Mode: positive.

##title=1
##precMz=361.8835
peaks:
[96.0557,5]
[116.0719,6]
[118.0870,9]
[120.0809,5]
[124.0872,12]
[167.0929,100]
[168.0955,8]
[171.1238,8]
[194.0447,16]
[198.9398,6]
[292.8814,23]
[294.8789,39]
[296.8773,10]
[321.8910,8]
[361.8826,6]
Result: Likely inorganic or metal-containing ion. This scan alone may not settle the call. It comes off at 4.7 min.

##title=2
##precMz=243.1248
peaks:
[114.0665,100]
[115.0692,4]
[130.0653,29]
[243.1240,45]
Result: Tentative composition C13H15N4O+. It comes off at 4.7 min.

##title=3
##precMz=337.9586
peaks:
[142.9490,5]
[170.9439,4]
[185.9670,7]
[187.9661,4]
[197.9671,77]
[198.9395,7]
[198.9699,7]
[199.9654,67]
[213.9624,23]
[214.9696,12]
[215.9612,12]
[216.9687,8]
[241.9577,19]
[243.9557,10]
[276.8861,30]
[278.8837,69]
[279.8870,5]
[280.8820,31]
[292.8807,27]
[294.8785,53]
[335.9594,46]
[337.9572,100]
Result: Likely inorganic or metal-containing ion. It comes off at 4.7 min.

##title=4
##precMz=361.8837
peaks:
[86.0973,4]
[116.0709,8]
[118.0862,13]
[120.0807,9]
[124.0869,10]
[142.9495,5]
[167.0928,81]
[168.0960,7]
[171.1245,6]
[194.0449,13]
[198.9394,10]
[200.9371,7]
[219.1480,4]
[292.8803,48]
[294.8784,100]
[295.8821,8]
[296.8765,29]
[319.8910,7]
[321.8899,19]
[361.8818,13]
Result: Likely inorganic or metal-containing ion. This scan alone may not settle the call. It comes off at 4.7 min.

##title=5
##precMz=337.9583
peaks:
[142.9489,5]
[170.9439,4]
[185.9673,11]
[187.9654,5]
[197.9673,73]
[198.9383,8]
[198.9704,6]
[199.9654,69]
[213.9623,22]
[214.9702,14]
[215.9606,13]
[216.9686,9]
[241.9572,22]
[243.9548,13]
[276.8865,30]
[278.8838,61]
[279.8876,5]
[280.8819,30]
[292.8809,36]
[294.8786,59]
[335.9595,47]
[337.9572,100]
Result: Likely inorganic or metal-containing ion. It comes off at 4.7 min.

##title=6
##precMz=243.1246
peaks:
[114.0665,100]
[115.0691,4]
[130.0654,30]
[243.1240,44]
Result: Tentative composition C13H15N4O+. It comes off at 4.7 min.

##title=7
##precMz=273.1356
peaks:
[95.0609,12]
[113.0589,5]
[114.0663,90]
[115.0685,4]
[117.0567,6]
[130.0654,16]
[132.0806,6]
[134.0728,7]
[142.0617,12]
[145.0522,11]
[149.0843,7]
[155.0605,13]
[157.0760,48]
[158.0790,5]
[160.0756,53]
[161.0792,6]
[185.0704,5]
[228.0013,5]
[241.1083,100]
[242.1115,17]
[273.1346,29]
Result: Ranked ion formulas (unconfirmed): C14H17N4O2+ (68% of fragment height). Mass differences fit CH4O to 241.1083. Fragments with one fitting formula: 157.0760 C10H9N2+, 132.0806 C9H10N+, 130.0654 C9H8N+, 114.0663 C4H8N3O+. Commonly read as 130.0654 (indole methylene), though other structures fit. It comes off at 4.8 min.

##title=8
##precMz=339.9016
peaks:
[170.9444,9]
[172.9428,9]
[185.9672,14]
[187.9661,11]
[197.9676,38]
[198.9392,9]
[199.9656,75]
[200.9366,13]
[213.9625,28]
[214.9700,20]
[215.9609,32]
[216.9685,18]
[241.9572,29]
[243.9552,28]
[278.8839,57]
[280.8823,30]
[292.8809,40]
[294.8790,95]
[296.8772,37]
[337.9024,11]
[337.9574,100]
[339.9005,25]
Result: Likely inorganic or metal-containing ion. It comes off at 4.8 min.

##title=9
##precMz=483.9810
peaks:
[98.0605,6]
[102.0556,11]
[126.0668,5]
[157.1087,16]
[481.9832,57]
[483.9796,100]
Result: Fragments with one fitting formula: 157.1087 C6H13N4O+, 98.0605 C5H8NO+. It comes off at 4.8 min.

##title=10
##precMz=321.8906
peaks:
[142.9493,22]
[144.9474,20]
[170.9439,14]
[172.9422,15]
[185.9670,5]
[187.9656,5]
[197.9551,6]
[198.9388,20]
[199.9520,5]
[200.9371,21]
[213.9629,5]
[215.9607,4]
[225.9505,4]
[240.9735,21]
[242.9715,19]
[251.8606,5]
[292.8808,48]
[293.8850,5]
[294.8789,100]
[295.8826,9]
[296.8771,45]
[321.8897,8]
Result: Likely inorganic or metal-containing ion. It comes off at 4.8 min.

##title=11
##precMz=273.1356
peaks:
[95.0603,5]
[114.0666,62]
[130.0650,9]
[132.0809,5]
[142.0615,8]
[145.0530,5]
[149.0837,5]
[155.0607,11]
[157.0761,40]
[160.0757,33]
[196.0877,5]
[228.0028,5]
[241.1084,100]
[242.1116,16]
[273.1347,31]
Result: Ranked ion formulas (unconfirmed): C14H17N4O2+ (85% of fragment height). Mass differences fit CH4O to 241.1084. Fragments with one fitting formula: 157.0761 C10H9N2+, 155.0607 C10H7N2+, 130.0650 C9H8N+, 114.0666 C4H8N3O+, 95.0603 C5H7N2+. It comes off at 4.8 min.

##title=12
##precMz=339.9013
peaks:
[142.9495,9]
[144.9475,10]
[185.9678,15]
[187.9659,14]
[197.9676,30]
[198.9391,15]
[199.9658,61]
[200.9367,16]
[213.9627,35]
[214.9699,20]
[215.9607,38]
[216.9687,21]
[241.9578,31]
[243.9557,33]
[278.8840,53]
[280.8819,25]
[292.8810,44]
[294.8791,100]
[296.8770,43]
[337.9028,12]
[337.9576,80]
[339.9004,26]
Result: Likely inorganic or metal-containing ion. It comes off at 4.8 min.

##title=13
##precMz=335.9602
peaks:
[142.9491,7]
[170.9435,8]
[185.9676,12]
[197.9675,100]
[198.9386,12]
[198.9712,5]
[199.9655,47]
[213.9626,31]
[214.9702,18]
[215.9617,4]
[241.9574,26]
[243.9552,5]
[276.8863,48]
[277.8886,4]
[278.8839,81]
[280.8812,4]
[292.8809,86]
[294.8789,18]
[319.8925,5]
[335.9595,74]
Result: Likely inorganic or metal-containing ion. It comes off at 4.8 min.

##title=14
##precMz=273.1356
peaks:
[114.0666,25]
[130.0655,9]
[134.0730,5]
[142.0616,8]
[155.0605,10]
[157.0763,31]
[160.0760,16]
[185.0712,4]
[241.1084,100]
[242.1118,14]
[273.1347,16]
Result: Ranked ion formulas (unconfirmed): C14H17N4O2+ (87% of fragment height). Mass differences fit CH4O to 241.1084. Fragments with one fitting formula: 157.0763 C10H9N2+, 130.0655 C9H8N+, 114.0666 C4H8N3O+. It comes off at 4.8 min.

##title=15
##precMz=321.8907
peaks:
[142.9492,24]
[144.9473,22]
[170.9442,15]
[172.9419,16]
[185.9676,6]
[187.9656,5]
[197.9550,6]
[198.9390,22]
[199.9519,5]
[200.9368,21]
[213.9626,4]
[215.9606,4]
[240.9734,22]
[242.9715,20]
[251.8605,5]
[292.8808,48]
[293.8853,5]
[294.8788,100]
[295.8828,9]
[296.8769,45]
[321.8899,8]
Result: Likely inorganic or metal-containing ion. It comes off at 4.9 min.

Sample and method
Organism or sample type: Verongula (sponge)
Study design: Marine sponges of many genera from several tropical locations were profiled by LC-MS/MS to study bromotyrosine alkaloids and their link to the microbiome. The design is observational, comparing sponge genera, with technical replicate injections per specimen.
Material: frozen sponge tissue
Method: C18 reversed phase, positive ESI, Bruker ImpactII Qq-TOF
Extract: dichloromethane-methanol (1:1)
Dataset: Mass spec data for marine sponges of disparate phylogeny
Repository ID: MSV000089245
